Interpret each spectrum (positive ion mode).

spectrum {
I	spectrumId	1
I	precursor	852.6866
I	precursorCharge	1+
<184.0727, 100> [C5H15NO4P+] <852.6841, 96> [C50H95NO7P+ precursor]
}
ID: Likely formula C50H94NO7P ([M+H]+, ion C50H95NO7P+). (p = 0.82).

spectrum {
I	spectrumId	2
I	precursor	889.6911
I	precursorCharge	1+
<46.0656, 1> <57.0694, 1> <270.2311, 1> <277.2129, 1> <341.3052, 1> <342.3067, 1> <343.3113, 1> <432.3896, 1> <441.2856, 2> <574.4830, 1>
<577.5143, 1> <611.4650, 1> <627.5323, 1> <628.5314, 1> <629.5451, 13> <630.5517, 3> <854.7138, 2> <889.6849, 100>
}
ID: Small ions: 57.0694 C4H9+, 46.0656 C2H8N+. Formula: undetermined. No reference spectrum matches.

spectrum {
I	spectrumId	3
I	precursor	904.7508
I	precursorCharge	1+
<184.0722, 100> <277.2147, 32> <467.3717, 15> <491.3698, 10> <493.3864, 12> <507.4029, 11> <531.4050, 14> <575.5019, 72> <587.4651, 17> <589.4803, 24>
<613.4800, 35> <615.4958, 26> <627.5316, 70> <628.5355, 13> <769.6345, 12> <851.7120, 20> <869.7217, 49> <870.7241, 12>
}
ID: Formula: undetermined. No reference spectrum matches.

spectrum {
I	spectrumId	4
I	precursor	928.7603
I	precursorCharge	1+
<184.0721, 29> <277.2160, 10> [C18H29O2+] <491.3711, 62> [C30H51O5+] <531.4020, 59> [C33H55O5+] <533.4192, 10> [C33H57O5+] <575.5005, 21> [C37H67O4+] <599.5012, 100> [C39H67O4+] <600.5052, 16> <601.5219, 10> [C39H69O4+] <611.4697, 20> [C39H63O5+]
<613.4824, 72> [C39H65O5+] <615.4993, 17> [C39H67O5+] <631.4932, 11> [C39H67O6+] <771.6169, 10> [C48H83O7+] <793.6368, 17> <869.6318, 9> <875.7125, 26> [C57H95O6+ (loss of 2 H2O + NH3)] <893.7222, 74> [C57H97O7+ (loss of H2O + NH3)]
}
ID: Tentative composition C57H102NO8+.

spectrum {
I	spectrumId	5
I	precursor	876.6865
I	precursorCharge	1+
<184.0727, 100> [C5H15NO4P+] <876.6826, 99> [C52H95NO7P+ precursor]
}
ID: Likely formula C52H94NO7P ([M+H]+, ion C52H95NO7P+). (p = 0.82).

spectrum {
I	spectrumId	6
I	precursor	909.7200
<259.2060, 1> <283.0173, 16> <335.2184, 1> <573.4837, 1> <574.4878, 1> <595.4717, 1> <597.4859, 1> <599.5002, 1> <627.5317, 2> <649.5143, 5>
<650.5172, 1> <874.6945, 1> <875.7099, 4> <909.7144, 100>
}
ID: Tentative composition C55H98NaO8+. This ion alone may not settle the call.

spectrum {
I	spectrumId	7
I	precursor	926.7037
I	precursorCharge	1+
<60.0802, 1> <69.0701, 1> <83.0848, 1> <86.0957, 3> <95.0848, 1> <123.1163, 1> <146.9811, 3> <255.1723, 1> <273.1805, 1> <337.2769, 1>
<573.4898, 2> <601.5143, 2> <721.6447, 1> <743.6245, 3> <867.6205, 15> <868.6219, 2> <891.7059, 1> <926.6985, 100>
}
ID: Small ions: 86.0957 C5H12N+, 83.0848 C6H11+. Formula: undetermined. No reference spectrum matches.

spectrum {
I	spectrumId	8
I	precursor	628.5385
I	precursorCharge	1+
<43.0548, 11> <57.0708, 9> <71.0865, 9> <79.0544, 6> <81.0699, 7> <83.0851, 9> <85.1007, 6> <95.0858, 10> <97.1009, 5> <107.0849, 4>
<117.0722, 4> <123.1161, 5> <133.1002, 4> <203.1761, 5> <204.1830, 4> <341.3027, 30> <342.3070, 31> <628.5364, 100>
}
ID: Small ions: 97.1009 C7H13+, 95.0858 C7H11+, 85.1007 C6H13+, 83.0851 C6H11+, 81.0699 C6H9+, 79.0544 C6H7+, 71.0865 C5H11+, 57.0708 C4H9+, 43.0548 C3H7+. Formula: undetermined. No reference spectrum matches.

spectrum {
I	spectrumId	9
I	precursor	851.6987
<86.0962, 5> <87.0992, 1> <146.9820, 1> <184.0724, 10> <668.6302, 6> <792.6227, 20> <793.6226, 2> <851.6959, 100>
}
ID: Precursor loses C3H9N to 792.6227. Small ions: 86.0962 C5H12N+. Formula: undetermined. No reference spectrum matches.

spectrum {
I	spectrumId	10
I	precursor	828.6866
<184.0728, 100> [C5H15NO4P+] <828.6824, 24> [C48H95NO7P+ precursor]
}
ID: Likely formula C48H94NO7P ([M+H]+, ion C48H95NO7P+). (p = 0.85).

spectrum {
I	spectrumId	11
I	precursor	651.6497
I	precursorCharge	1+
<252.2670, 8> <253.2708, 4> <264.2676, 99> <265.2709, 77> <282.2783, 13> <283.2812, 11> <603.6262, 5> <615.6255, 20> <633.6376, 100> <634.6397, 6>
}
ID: Precursor loses H2O to 633.6376, 2 H2O to 615.6255. Formula: undetermined. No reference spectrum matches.

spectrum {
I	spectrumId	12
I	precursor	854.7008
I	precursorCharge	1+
<184.0725, 100> [C5H15NO4P+] <854.6981, 85> [C50H97NO7P+ precursor]
}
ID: Likely formula C50H96NO7P ([M+H]+, ion C50H97NO7P+). (p = 0.79).

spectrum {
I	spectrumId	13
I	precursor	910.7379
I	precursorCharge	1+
<147.1176, 3> <243.2088, 3> <259.2051, 12> [C18H27O+] <261.2199, 8> [C18H29O+] <283.0176, 38> <284.0223, 8> <337.2707, 5> [C21H37O3+] <595.4697, 29> [C39H63O4+] <596.4725, 4> <597.4885, 16> [C39H65O4+]
<599.5021, 18> [C39H67O4+] <650.5177, 16> [C42H68NO4+] <651.5290, 5> [C43H71O4+] <857.6960, 4> <875.7109, 100> [C57H95O6+ (loss of H2O + NH3)] <876.7150, 20>
}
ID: Tentative composition C57H100NO7+.

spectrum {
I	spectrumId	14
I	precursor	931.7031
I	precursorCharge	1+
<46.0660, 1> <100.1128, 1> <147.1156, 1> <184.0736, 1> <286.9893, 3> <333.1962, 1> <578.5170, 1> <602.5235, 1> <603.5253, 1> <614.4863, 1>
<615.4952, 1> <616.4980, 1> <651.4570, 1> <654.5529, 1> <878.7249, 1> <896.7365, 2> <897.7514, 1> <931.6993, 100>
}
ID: Tentative composition C57H96NaO8+. This ion alone may not settle the call.

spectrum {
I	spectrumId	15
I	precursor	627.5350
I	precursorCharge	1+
<43.0548, 4> [C3H7+] <57.0702, 7> [C4H9+] <67.0544, 4> [C5H7+] <71.0861, 11> [C5H11+] <81.0702, 5> [C6H9+] <83.0857, 5> [C6H11+] <85.1014, 5> [C6H13+] <95.0857, 9> [C7H11+] <97.1005, 5> [C7H13+] <109.1013, 6> [C8H13+]
<117.0694, 4> [C9H9+] <119.0863, 7> [C9H11+] <123.1172, 6> [C9H15+] <133.0993, 4> <203.1785, 7> [C15H23+] <269.2252, 5> [C20H29+] <341.3039, 51> [C21H41O3+] <627.5335, 100> [C41H71O4+ precursor]
}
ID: Likely formula C41H72O5 ([M+H-H2O]+, ion C41H71O4+). (p = 0.77).

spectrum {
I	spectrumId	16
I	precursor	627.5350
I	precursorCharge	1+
<57.0704, 10> [C4H9+] <71.0862, 9> [C5H11+] <81.0703, 7> [C6H9+] <83.0857, 6> [C6H11+] <85.1013, 9> [C6H13+] <91.0538, 5> [C7H7+] <95.0855, 8> [C7H11+] <97.1022, 4> [C7H13+] <109.1020, 7> [C8H13+] <119.0853, 6> [C9H11+]
<121.1007, 4> [C9H13+] <123.1170, 5> [C9H15+] <133.1031, 6> <147.1161, 5> [C11H15+] <203.1782, 10> [C15H23+] <269.2237, 5> [C20H29+] <341.3028, 53> [C21H41O3+] <627.5338, 100> [C41H71O4+ precursor]
}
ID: Tentative composition C41H71O4+.

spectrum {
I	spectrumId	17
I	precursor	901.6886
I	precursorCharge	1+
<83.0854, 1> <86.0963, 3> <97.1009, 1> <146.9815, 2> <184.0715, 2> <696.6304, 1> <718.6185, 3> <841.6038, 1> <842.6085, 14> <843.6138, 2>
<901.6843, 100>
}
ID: Probably PC O-44:5, C52H96NO7P, as [M+Na]+. The selected precursor is its M+1 isotope peak. (p = 0.76).

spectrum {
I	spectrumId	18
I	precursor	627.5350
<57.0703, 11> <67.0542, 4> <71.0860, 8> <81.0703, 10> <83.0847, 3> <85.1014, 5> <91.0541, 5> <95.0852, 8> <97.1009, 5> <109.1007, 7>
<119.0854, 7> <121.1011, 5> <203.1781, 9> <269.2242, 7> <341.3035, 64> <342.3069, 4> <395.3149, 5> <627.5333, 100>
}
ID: Small ions: 121.1011 C9H13+, 119.0854 C9H11+, 97.1009 C7H13+, 91.0541 C7H7+, 85.1014 C6H13+, 83.0847 C6H11+, 81.0703 C6H9+, 71.0860 C5H11+, 67.0542 C5H7+, 57.0703 C4H9+. Ranked ion formulas (unconfirmed): C41H71O4+ 0.41. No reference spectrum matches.

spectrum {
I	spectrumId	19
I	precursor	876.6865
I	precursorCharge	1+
<86.0975, 4> [C5H12N+] <146.9821, 3> [C2H5NaO4P+] <184.0734, 5> <549.4842, 1> <631.4889, 1> <671.6304, 1> <693.6089, 2> <817.6060, 14> [C47H87NaO7P+ (loss of C3H9N)] <818.6105, 2> <876.6825, 100> [C50H96NNaO7P+ precursor]
}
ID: Likely formula C50H96NO7P ([M+Na]+, ion C50H96NNaO7P+). Likely class: Glycerophospholipids. (p = 0.70).

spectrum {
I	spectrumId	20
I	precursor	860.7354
<243.2086, 9> [C18H27+] <259.2009, 3> <261.2198, 23> [C18H29O+] <337.2755, 3> <545.4548, 15> [C35H61O4+] <547.4702, 36> [C35H63O4+] <548.4755, 4> <571.4673, 7> [C37H63O4+] <597.4861, 36> <598.4873, 3>
<807.6829, 7> [C53H91O5+ (loss of 2 H2O + NH3)] <825.6964, 100> [C53H93O6+ (loss of H2O + NH3)] <826.6979, 24>
}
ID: Tentative composition C53H98NO7+. (p = 0.69).

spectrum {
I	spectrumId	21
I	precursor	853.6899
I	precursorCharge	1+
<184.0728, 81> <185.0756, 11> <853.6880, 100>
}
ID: Probably PC O-42:4, C50H94NO7P, as [M+H]+. The selected precursor is its M+1 isotope peak. (p = 0.77).

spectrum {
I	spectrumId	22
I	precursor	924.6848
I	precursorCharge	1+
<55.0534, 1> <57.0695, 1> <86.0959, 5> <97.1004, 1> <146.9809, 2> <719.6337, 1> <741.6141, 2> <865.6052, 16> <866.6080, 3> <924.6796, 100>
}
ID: Precursor loses C3H9N to 865.6052. Small ions: 86.0959 C5H12N+, 57.0695 C4H9+. Formula: undetermined. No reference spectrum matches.

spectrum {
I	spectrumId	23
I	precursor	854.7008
<184.0722, 100> [C5H15NO4P+] <854.6988, 94> [C50H97NO7P+ precursor]
}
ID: Likely formula C50H96NO7P ([M+H]+, ion C50H97NO7P+). (p = 0.84).

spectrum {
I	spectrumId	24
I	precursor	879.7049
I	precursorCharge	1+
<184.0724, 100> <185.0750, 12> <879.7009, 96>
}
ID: Probably PC O-44:5, C52H96NO7P, as [M+H]+. The selected precursor is its M+1 isotope peak. (p = 0.87).

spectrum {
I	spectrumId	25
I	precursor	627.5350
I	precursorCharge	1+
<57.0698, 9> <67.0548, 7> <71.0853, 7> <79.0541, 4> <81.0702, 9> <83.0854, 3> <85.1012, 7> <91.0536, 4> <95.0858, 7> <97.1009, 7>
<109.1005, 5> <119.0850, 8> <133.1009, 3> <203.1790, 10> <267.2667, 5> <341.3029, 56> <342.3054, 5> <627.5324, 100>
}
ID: Small ions: 133.1009 C10H13+, 97.1009 C7H13+, 95.0858 C7H11+, 85.1012 C6H13+, 83.0854 C6H11+, 81.0702 C6H9+, 79.0541 C6H7+, 71.0853 C5H11+, 67.0548 C5H7+, 57.0698 C4H9+. Ranked ion formulas (unconfirmed): C41H71O4+ 0.43. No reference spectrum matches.

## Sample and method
Species: Homo sapiens
Acquired on: 6545 Q-TOF LC/MS
Study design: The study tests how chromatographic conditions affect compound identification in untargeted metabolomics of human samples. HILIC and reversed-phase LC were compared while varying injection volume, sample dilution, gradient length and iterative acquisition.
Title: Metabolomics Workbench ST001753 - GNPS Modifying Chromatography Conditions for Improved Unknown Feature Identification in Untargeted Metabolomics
